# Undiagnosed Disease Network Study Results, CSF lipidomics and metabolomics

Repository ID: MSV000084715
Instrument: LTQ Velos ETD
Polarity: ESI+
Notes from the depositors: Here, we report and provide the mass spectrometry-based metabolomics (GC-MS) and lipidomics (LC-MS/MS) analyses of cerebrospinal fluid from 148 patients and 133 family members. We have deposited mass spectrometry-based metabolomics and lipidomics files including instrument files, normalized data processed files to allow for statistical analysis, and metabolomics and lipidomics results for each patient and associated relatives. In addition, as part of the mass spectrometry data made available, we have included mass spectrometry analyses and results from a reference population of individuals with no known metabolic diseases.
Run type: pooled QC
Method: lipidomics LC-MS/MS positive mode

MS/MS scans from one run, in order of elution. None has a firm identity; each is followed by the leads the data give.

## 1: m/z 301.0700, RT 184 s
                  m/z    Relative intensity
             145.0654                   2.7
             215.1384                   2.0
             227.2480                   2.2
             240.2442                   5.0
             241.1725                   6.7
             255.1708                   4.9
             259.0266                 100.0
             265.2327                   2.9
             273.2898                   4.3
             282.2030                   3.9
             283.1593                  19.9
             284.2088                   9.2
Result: Best ion formula, uncertain: C16H13O6+.

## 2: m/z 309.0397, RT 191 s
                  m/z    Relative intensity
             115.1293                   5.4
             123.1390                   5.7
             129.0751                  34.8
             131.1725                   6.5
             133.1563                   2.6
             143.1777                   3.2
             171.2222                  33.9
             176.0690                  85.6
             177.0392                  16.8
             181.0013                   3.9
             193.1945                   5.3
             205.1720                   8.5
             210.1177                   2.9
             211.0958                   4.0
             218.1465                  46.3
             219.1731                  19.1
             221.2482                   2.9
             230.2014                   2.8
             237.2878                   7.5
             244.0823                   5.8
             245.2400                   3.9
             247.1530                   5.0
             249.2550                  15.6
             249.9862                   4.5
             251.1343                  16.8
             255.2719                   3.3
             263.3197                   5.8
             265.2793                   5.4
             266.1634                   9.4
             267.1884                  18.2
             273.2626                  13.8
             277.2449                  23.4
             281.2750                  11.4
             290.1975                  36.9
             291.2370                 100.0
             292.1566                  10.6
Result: Best ion formula, uncertain: C15H11ClN2NaO2+. This ion alone may not settle the call.

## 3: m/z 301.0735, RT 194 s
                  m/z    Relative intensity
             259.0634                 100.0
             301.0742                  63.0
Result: [M+H]+ of C16H13ClN2O2; best candidate, uncertain: Clobazam, CN1C(=O)CC(=O)N(c2ccccc2)c2cc(Cl)ccc21. A better scan would help confirm this. Estimated probability 0.68.
Annotated peaks: 259.0634 C14H12ClN2O+ loss of C2H2O; 301.0742 C16H14ClN2O2+ precursor
Chance of each structure for C16H13ClN2O2 [M+H]+: Clobazam, CN1C(=O)CC(=O)N(c2ccccc2)c2cc(Cl)ccc21, p=68%; other, p=32%
